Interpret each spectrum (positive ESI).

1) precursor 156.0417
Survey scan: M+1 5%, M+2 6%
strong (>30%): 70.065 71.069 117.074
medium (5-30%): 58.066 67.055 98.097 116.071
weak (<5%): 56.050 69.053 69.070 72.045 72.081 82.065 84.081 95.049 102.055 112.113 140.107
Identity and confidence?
Likely formula C5H11NO2 ([M+K]+, ion C5H11KNO2+). Some main peaks are unassigned, so the spectrum may be mixed. Elutes at 10.2 min. Energy setting: 53.

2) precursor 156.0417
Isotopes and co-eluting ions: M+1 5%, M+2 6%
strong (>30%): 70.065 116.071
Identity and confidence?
Likely formula C5H11NO2 ([M+K]+, ion C5H11KNO2+). A better scan would help confirm this. Elutes at 10.2 min. Energy setting: 53.
Fragment ions: 116.071 C5H10NO2+ loss of HK | 70.065 C4H8N+ loss of CH3KO2

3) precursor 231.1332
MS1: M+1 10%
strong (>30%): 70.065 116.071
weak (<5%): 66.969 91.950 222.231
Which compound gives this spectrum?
Ion formula C10H19N2O4+; adduct and structure open. A better scan would help confirm this. Elutes at 10.3 min. Energy setting: 53.
Possible structures for C5H9NO2 [2M+H]+ (probability): norcoronamic acid, CC1CC1(N)C(=O)O 4% | Allylglycine, C=CCC(N)C(=O)O 4% | 2-amino-3-methylbut-3-enoic acid, C=C(C)C(N)C(=O)O 4% | 1-Aminocyclobutanecarboxylic acid, NC1(C(=O)O)CCC1 3% | something else 85%
Fragment ions: 116.071 C5H10NO2+ | 70.065 C4H8N+

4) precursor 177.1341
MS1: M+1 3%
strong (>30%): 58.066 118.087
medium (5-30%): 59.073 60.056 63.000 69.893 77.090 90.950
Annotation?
Ion formula probably C6H17N4O2+. Elutes at 10.3 min. Energy setting: 53.
Fragment ions: 118.087 C5H12NO2+ loss of CH5N3 | 58.066 C3H8N+

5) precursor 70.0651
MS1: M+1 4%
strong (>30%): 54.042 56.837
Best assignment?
Ion formula C4H8N+; adduct and structure open. A better scan would help confirm this. Elutes at 10.3 min. Energy setting: 53.

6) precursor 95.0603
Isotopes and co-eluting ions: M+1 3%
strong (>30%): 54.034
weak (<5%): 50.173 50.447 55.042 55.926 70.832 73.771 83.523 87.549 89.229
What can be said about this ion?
Ion formula C5H7N2+; adduct and structure open. Elutes at 10.3 min. Energy setting: 53.
Fragment ions: 54.034 C3H4N+ loss of C2H3N

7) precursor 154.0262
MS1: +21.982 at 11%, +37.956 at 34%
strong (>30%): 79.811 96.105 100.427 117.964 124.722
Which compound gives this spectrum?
Ion formula C5H9KNO2+; adduct and structure open. This ion alone may not settle the call. Some main peaks are unassigned, so the spectrum may be mixed. Elutes at 10.3 min. Energy setting: 53.

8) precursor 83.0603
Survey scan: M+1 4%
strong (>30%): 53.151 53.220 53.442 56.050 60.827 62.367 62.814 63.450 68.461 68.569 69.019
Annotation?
Likely formula C4H6N2 ([M+H]+, ion C4H7N2+). Some main peaks are unassigned, so the spectrum may be mixed. Elutes at 10.4 min. Energy setting: 53.

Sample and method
Species: Rattus norvegicus
Acquired on: Thermo Q Exactive Orbitrap
Study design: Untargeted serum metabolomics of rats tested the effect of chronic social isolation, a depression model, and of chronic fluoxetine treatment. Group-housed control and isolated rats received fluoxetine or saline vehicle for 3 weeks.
Sample: treatment: vehicle (saline); time: 3 weeks treatment; health: chronic social isolation (depression model); material: serum; chromatography: HILIC; SeQuant ZIC-HILIC (150 x 2.1mm,5um)
Dataset: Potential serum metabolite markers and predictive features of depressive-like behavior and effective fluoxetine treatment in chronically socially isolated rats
